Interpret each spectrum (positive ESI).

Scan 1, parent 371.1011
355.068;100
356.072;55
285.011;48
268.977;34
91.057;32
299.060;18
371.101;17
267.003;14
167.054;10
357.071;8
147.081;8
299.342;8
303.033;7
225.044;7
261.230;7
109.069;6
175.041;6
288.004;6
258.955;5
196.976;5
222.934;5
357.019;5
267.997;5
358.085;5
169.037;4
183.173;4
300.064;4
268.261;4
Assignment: Reads as siloxane background ion. Confidence 0.95. It comes off at 489 s.

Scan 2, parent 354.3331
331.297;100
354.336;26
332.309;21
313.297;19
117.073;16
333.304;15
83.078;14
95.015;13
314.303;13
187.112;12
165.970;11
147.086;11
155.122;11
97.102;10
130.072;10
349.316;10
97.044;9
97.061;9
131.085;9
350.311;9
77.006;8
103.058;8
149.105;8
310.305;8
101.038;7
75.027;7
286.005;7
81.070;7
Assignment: Low-mass fragments fit 131.085 C10H11+, 101.038 C8H5+, 81.070 C6H9+. It comes off at 495 s.

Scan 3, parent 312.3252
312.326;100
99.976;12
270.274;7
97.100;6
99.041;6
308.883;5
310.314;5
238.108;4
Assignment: Ion formula probably C20H42NO+. A better scan would help confirm this. It comes off at 499 s.

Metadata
MS platform: maXis
Study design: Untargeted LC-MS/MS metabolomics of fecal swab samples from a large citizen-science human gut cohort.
Sample: run type: blank
Study: AmericanGut3K dataset
Keywords: Fecal
